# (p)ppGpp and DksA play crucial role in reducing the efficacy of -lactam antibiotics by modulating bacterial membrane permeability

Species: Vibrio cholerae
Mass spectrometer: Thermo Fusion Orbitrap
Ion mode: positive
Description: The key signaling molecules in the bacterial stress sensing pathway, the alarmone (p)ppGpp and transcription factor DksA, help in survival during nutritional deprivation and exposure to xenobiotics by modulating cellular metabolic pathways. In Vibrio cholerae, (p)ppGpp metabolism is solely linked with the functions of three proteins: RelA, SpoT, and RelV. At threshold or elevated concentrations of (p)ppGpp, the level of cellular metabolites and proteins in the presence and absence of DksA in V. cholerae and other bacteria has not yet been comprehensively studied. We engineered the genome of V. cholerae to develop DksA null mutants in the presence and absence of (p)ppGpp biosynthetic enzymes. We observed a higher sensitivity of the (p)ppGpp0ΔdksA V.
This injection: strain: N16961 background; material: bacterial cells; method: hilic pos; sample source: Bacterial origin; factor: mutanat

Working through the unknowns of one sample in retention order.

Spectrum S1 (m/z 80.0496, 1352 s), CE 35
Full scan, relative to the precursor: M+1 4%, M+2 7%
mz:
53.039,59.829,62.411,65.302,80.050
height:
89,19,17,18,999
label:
C4H5+ loss of HCN,-,-,-,C5H6N+ (precursor)
Call: Ion formula C5H6N+; adduct and structure open. This scan alone may not settle the call. Estimated probability 0.97.

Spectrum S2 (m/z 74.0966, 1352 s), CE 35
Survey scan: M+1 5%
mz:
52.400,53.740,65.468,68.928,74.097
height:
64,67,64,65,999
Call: Tentative composition C4H12N+. This scan alone may not settle the call.

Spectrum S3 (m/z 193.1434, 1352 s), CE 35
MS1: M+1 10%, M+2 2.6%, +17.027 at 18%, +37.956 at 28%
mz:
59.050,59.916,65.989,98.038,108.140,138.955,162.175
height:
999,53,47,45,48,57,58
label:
C3H7O+,-,-,-,-,-,-
Call: Tentative composition C9H21O4+. Estimated probability 0.73.

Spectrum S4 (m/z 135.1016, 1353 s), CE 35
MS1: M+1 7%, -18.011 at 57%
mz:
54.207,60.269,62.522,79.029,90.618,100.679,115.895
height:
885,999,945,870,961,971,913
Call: Ion formula C6H15O3+; adduct and structure open. This scan alone may not settle the call. Much of the strong signal is not assigned to this ion.

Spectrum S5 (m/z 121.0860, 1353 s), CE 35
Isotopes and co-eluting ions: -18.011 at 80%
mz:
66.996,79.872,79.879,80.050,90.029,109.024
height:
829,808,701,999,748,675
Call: Tentative composition C5H13O3+. Much of the strong signal is not assigned to this ion.

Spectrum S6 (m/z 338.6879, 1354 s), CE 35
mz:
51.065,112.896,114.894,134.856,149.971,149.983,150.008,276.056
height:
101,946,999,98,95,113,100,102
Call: Reads as inorganic or metal-containing ion. Estimated probability 0.80.

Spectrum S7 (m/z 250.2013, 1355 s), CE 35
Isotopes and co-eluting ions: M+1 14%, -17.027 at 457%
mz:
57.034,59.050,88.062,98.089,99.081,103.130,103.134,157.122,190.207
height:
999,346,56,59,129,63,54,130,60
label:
C3H5O+,C3H7O+,-,-,C6H11O+,-,-,C9H17O2+ loss of C3H11NO2,-
Call: Tentative composition C12H28NO4+. Estimated probability 0.67.
Candidates for C12H24O4 [M+NH4]+, with the chance of each: 0.31 C=CCOCC(C)OCC(C)OCC(C)O; 0.05 2-[2-(2-prop-2-enoxypropoxy)propoxy]propan-1-ol, C=CCOC(C)COC(C)COC(C)CO; 0.64 none of these

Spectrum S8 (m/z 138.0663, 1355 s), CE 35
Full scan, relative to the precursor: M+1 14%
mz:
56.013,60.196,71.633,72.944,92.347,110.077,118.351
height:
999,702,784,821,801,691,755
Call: Ion formula C6H8N3O+; adduct and structure open. Much of the strong signal is not assigned to this ion.

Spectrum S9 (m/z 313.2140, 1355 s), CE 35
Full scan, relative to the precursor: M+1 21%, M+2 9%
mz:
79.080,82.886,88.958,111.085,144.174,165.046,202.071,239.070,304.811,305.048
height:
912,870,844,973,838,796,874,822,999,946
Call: Ion formula C16H34KO3+; adduct and structure open. Another ion of the same compound would help confirm this. Much of the strong signal is not assigned to this ion.

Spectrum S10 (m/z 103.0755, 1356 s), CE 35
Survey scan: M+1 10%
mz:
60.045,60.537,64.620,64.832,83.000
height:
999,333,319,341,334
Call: Tentative composition C5H11O2+. Possibly formed in the source. Much of the strong signal is not assigned to this ion.

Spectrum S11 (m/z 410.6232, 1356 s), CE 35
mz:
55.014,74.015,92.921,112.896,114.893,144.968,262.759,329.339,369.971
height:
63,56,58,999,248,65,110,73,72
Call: Reads as inorganic or metal-containing ion. This scan alone may not settle the call. Estimated probability 0.78.

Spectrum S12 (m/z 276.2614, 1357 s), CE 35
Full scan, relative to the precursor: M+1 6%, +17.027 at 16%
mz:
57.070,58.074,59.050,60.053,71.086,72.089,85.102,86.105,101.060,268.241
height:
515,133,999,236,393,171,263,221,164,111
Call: C16H35O3+; most likely C16H34O3 as [M+H]+. No structure assigned. What was isolated is the M+1 isotope of that ion. Estimated probability 0.91.

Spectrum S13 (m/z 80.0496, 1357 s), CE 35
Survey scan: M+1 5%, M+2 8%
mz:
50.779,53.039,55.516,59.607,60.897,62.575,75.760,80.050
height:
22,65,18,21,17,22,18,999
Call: Ion formula C5H6N+; adduct and structure open. This scan alone may not settle the call.

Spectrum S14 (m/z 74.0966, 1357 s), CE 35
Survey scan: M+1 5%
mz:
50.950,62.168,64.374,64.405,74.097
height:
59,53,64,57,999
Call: Tentative composition C4H12N+. This scan alone may not settle the call.

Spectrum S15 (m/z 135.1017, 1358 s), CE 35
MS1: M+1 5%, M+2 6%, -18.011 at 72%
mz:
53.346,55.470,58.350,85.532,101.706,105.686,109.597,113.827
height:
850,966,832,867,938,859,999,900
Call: Tentative composition C6H15O3+. This scan alone may not settle the call. Much of the strong signal is not assigned to this ion.

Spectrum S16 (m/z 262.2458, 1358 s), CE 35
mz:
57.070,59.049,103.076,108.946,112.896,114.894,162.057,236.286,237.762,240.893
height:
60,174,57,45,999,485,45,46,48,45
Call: Ion formula C15H33O3+; adduct and structure open. What was isolated is the M+1 isotope of that ion. The spectrum may be mixed.

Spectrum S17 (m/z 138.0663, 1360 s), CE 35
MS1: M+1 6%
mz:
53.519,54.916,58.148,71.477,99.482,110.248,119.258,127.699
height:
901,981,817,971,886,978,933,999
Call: Ion formula C6H8N3O+; adduct and structure open. This scan alone may not settle the call. Much of the strong signal is not assigned to this ion.

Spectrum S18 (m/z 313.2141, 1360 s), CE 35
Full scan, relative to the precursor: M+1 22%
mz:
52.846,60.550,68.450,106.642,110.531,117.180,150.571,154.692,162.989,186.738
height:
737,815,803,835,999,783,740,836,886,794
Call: Ion formula C16H34KO3+; adduct and structure open. Another ion of the same compound would help confirm this. Much of the strong signal is not assigned to this ion.

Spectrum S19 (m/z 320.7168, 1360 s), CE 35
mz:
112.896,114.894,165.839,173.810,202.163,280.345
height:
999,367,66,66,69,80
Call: Reads as inorganic or metal-containing ion. Estimated probability 0.65.

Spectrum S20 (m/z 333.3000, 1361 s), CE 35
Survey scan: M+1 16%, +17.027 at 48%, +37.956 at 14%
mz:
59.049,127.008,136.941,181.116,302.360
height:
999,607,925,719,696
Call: Tentative composition C19H41O4+. Much of the strong signal is not assigned to this ion.

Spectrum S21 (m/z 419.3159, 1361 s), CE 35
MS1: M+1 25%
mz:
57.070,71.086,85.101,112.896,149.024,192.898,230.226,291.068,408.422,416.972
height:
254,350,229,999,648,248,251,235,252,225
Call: Ion formula C26H43O4+; adduct and structure open. Much of the strong signal is not assigned to this ion.

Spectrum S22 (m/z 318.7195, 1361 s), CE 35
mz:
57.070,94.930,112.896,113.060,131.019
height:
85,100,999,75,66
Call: Reads as inorganic or metal-containing ion. Estimated probability 0.80. The spectrum may be mixed.

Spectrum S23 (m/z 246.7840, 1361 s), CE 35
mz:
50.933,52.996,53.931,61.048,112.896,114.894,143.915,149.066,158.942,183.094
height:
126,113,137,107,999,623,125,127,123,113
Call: Reads as inorganic or metal-containing ion. Estimated probability 0.65.

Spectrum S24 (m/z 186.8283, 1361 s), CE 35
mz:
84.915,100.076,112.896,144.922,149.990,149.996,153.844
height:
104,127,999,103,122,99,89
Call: Reads as inorganic or metal-containing ion. This scan alone may not settle the call. Estimated probability 0.78.

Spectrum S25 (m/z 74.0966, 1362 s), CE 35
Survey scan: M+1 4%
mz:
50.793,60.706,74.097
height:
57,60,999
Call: Tentative composition C4H12N+. This scan alone may not settle the call.

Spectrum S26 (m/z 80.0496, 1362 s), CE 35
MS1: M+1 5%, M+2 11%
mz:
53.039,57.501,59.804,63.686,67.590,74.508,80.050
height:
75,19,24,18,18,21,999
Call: Ion formula C5H6N+; adduct and structure open. This scan alone may not settle the call.

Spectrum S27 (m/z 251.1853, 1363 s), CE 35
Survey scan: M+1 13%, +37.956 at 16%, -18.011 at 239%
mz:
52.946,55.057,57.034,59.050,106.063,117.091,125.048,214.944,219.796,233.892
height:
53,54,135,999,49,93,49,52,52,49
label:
-,-,C3H5O+,C3H7O+,-,C6H13O2+,-,-,-,-
Call: Tentatively Tetrapropylene glycol, CC(O)COC(C)COC(C)COC(C)CO (C12H26O5, [M+H]+). This scan alone may not settle the call. Estimated probability 0.61.
Candidates for C12H26O5 [M+H]+, with the chance of each: 0.61 Tetrapropylene glycol, CC(O)COC(C)COC(C)COC(C)CO; 0.06 CC(O)COC(C)COCC(C)OCC(C)O; 0.04 CCC(O)OC(C)COCC(C)OC(O)CC; 0.29 none of these

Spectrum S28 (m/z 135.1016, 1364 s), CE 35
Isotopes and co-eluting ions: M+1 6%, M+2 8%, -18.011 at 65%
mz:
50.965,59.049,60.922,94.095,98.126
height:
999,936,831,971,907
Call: C6H15O3+; most likely C6H14O3 as [M+H]+. No structure assigned. Much of the strong signal is not assigned to this ion.

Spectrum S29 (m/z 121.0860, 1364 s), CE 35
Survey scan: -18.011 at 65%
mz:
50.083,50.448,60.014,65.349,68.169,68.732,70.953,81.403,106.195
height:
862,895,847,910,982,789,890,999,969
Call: Tentative composition C5H13O3+. This scan alone may not settle the call. Much of the strong signal is not assigned to this ion.

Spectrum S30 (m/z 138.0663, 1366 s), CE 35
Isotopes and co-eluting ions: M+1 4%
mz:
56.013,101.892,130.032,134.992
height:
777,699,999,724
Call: Tentative composition C6H8N3O+. Much of the strong signal is not assigned to this ion.
